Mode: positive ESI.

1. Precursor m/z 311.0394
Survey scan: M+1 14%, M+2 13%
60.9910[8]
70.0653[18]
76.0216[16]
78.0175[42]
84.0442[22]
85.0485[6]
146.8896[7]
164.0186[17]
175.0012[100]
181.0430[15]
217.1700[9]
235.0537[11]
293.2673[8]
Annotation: Tentative composition C10H8KN8O2+. Another ion of the same compound would help confirm this. (p = 0.73). Retention time: 0.8 min. Collision energy 40.
Peak formulas, by exact mass: 84.0442: C4H6NO+; 175.0012: C5H4KN4O+

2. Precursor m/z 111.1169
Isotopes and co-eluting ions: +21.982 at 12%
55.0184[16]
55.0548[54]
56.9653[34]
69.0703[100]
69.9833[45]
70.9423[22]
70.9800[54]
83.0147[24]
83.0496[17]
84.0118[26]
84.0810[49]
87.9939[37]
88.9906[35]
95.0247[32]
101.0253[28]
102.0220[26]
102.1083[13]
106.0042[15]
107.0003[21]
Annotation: Mass differences fit C3H6 to 69.0703, C4H8 to 55.0548. Small ions: 69.0703 C5H9+, 55.0548 C4H7+. No confident formula. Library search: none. Retention time: 0.8 min. Collision energy 40.

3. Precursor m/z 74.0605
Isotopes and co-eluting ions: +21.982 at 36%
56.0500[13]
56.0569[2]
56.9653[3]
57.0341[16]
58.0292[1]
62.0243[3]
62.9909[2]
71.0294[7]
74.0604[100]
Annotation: Likely formula C3H7NO ([M+H]+, ion C3H8NO+). (p = 0.75). Retention time: 0.8 min. Collision energy 40.
Peak formulas, by exact mass: 56.0500: C3H6N+; 57.0341: C3H5O+; 58.0292: C2H4NO+; 74.0604: precursor
Structure candidates for C3H7NO [M+H]+, most likely first: Propanamide, CCC(N)=O (0.32); Aminoacetone, CC(=O)CN (0.12); N-Methylacetamide, CNC(C)=O (0.09); Acetone oxime, CC(C)=NO (0.06); 3-Aminopropanal, NCCC=O (0.04); not listed (0.37)

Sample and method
Organism or sample type: Homo sapiens
Acquired on: Thermo Q Exactive HF-X Orbitrap
Genotype: non-targeting control shRNA
Strain: SNU-668 Erastin-resistant
Material: gastric cancer cells
Method: positive ion mode
Sample: chromatography: Reversed phase; ACQUITY UPLC HSS T3 (100 x 2.1 mm, 1.8 µm); treatment: Control
Dataset: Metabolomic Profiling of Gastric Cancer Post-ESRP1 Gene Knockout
